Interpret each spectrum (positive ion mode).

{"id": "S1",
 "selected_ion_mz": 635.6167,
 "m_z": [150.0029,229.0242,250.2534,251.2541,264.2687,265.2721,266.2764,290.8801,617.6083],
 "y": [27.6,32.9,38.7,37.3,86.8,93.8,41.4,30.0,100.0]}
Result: Ion formula C41H80NO3+; adduct and structure open. The selected precursor is its M+1 isotope peak. RT = 8.7 min Collision energy 23.

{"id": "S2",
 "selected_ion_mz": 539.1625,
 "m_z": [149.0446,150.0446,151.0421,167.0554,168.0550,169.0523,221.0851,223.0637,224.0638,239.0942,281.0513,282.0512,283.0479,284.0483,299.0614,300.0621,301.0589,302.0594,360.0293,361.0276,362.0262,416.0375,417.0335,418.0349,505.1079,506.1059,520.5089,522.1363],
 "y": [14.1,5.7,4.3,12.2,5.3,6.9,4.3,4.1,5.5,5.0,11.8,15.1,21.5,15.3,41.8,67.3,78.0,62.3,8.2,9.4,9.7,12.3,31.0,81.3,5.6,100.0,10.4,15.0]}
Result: Neutral losses: NH3 to 522.1363. RT = 7.3 min Collision energy 23.

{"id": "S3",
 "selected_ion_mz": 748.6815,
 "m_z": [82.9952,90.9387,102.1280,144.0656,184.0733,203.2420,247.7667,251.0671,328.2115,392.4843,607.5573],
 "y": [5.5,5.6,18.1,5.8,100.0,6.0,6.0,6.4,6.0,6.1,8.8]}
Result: Unknown. RT = 9.0 min Collision energy 23.

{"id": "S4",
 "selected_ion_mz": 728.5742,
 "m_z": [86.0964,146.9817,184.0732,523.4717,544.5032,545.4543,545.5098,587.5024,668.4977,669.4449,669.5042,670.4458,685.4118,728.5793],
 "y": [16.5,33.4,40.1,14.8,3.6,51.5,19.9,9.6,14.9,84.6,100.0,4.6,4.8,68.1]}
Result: Ion formula probably C39H81N2NaO6P+. The selected precursor is its M+1 isotope peak. The spectrum may be mixed. RT = 7.0 min Collision energy 23.

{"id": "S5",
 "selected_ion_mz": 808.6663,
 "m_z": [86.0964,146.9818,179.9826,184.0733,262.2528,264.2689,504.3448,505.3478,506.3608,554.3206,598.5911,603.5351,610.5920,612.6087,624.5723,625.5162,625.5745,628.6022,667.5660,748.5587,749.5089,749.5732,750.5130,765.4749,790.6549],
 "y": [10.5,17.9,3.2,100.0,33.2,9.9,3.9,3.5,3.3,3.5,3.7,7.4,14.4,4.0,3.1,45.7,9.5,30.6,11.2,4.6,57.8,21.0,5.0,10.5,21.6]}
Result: Neutral losses: H2O to 790.6549, C6H12O6 to 628.6022. RT = 8.0 min Collision energy 23.

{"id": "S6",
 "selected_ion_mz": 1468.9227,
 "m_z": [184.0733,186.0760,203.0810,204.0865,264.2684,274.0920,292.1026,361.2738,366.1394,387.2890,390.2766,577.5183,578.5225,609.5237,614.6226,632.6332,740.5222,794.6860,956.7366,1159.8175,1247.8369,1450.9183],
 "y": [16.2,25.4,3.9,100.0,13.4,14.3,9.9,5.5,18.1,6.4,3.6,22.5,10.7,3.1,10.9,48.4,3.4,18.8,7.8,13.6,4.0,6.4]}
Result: Tentatively GM2 d18:1/24:0, CCCCCCCCCCCCCC=CC(O)C(COC1OC(CO)C(OC2OC(CO)C(OC3OC(CO)C(O)C(O)C3NC(C)=O)C(OC3(C(=O)O)CC(O)C(NC(C)=O)C(C(O)C(O)CO)O3)C2O)C(O)C1O)NC(=O)CCCCCCCCCCCCCCCCCCCCCCC or a related isomer (C73H133N3O26, [M+H]+). Likely class: Sphingolipids. RT = 7.5 min Collision energy 23.
Peaks:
184.0733: C9H12O4+•
186.0760: C8H12NO4+
204.0865: C8H14NO5+
264.2684: C18H34N+
274.0920: C11H16NO7+
292.1026: C11H18NO8+
361.2738: C23H37O3+
366.1394: C14H24NO10+
387.2890: C25H39O3+
1159.8175: C62H115N2O17+
Ranked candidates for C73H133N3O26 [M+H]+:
GM2 d18:1/24:0, CCCCCCCCCCCCCC=CC(O)C(COC1OC(CO)C(OC2OC(CO)C(OC3OC(CO)C(O)C(O)C3NC(C)=O)C(OC3(C(=O)O)CC(O)C(NC(C)=O)C(C(O)C(O)CO)O3)C2O)C(O)C1O)NC(=O)CCCCCCCCCCCCCCCCCCCCCCC (37%)
none of these (63%)

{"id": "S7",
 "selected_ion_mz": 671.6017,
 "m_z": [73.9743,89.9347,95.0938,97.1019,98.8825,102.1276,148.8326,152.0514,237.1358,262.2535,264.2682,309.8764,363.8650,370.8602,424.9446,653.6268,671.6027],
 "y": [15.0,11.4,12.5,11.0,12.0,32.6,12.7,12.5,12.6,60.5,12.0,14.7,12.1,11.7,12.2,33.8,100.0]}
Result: Ion formula C40H80NO6+; adduct and structure open. The selected precursor is its M+1 isotope peak. RT = 8.6 min Collision energy 23.

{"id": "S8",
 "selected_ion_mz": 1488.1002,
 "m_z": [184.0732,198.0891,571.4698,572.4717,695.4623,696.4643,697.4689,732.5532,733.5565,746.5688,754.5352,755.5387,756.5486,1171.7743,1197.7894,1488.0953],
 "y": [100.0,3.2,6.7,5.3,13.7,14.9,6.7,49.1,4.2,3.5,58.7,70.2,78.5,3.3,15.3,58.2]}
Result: Ion formula probably C82H157N2O16P2+. This ion alone may not settle the call. Much of the strong signal is not assigned to this ion. RT = 7.0 min Collision energy 23.

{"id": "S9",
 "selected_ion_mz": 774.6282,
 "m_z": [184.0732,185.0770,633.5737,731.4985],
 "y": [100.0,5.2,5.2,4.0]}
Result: Likely the lipid PC O-36:2 (C44H86NO7P, [M+H]+). The selected precursor is its M+2 isotope peak. The spectrum may be mixed. RT = 8.0 min Collision energy 23.

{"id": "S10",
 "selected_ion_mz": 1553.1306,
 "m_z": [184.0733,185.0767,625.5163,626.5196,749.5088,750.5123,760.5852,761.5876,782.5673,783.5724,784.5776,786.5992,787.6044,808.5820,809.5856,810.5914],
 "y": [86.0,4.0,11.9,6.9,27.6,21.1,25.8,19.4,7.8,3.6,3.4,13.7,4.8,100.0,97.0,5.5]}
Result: Ion formula probably C86H160N3O16P2+. This ion alone may not settle the call. Much of the strong signal is not assigned to this ion. RT = 7.6 min Collision energy 23.

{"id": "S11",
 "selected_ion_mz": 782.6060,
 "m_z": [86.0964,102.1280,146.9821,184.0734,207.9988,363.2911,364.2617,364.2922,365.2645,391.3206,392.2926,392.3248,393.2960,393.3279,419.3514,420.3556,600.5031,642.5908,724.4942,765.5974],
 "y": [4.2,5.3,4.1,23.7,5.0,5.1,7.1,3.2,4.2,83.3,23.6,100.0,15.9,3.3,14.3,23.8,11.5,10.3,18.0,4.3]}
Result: Ion formula probably C45H85NO7P+. RT = 8.5 min Collision energy 23.

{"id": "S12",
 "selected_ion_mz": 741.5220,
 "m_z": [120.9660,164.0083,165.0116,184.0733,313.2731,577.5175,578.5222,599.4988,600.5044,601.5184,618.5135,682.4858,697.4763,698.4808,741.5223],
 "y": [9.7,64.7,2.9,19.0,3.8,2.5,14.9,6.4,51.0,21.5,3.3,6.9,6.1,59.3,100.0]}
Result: Ion formula probably C39H76NNaO8P+. The selected precursor is its M+1 isotope peak. RT = 7.5 min Collision energy 23.

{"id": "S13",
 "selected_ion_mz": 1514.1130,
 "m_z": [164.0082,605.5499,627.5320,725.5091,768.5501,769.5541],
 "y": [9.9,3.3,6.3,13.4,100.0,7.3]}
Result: Ion formula C82H160N2NaO16P2+; adduct and structure open. This ion alone may not settle the call. Much of the strong signal is not assigned to this ion. RT = 8.0 min Collision energy 23.

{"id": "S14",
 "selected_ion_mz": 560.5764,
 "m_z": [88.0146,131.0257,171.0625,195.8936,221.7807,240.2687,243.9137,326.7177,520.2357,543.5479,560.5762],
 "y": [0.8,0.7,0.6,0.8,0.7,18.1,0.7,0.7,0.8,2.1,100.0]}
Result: Formula candidates: C38H74NO+ (score 0.71, explains 34%). RT = 9.4 min Collision energy 23.

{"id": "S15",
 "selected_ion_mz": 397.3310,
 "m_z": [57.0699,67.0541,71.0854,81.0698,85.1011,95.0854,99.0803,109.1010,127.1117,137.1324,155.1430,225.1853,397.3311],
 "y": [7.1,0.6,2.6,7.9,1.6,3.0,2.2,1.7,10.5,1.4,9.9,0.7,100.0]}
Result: Ion formula C24H45O4+; adduct and structure open. Likely class: Fatty Acyls. RT = 6.9 min Collision energy 23.
Peaks:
57.0699: C4H9+
67.0541: C5H7+
71.0854: C5H11+
81.0698: C6H9+
85.1011: C6H13+
95.0854: C7H11+
99.0803: C6H11O+
109.1010: C8H13+
127.1117: C8H15O+
137.1324: C10H17+
155.1430: C10H19O+
225.1853: C14H25O2+ (C10H20O2 lost)
397.3311: C24H45O4+ precursor
Ranked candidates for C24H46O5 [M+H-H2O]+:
[2-(hydroxymethyl)-2-(octanoyloxymethyl)butyl] decanoate, CCCCCCCCCC(=O)OCC(CC)(CO)COC(=O)CCCCCCC (18%)
none of these (82%)

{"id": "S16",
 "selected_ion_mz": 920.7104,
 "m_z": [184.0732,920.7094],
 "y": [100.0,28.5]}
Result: C54H99NO8P+; most likely C54H98NO8P as [M+H]+. No structure assigned. Likely class: Glycerophospholipids. RT = 9.2 min Collision energy 23.
Peaks:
184.0732: C5H15NO4P+
920.7094: C54H99NO8P+ precursor

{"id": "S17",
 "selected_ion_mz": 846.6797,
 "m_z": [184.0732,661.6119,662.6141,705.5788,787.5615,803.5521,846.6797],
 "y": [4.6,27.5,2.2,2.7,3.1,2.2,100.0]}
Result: Ion formula probably C49H93NNaO8+. RT = 8.5 min Collision energy 23.

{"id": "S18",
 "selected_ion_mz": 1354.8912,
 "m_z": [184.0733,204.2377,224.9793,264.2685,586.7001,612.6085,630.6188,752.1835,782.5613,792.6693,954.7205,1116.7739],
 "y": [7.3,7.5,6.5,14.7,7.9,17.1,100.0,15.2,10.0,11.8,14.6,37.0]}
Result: Ion formula C68H128N3O23+; adduct and structure open. This ion alone may not settle the call. Much of the strong signal is not assigned to this ion. RT = 7.5 min Collision energy 23.

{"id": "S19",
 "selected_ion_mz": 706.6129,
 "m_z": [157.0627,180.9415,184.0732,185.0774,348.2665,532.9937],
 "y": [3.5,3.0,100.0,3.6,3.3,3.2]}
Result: Formula candidates: C40H85NO6P+ (score 0.09, explains 62%). RT = 8.8 min Collision energy 23.

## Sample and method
Source: Homo sapiens
Acquired on: Thermo Orbitrap Exploris 240
Strain: HFF-hTERT fibroblasts
Treatment: HCMV infection (TB40/E-GFP)
Material: cultured fibroblast cells
Time: 72 hours post infection
Run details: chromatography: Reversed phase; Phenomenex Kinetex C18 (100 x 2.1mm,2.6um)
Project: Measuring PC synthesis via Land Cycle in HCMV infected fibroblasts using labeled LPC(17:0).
